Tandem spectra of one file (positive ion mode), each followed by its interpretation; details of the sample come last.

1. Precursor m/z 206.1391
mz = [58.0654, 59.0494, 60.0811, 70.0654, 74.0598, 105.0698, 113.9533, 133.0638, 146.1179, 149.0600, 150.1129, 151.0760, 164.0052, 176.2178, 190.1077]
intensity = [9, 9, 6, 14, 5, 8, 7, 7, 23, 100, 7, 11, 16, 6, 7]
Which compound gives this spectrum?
Tentative composition C9H20NO4+. Some main peaks are unassigned, so the spectrum may be mixed. RT 312 s.

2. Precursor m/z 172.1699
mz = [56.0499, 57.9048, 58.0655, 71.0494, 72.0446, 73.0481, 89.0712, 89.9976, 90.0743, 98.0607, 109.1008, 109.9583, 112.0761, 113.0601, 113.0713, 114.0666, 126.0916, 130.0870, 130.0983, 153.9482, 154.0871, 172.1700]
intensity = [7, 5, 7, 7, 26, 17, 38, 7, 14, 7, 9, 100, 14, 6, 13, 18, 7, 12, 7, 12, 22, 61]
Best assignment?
Tentative composition C10H22NO+. RT 313 s.

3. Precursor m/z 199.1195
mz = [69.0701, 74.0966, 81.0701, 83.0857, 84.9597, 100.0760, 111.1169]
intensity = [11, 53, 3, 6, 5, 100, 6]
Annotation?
Likely formula C8H14N4O2 ([M+H]+, ion C8H15N4O2+). RT 313 s.
Peaks:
69.0701 C5H9+
74.0966 C4H12N+
83.0857 C6H11+
100.0760 C5H10NO+ (loss of C3H5N3O)

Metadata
Instrument: Q Exactive
Preparation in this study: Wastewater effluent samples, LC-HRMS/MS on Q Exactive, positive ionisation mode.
Study design: Swiss wastewater treatment plant effluent samples were measured by LC-HRMS/MS for retrospective non-target analysis in regulatory water monitoring. Samples come from many plants collected in two different weeks.
Material: wastewater effluent
Method: positive mode LC-MS/MS Q Exactive
Dataset: Retrospective Non-target Analysis to Support Regulatory Water Monitoring of Swiss Wastewater
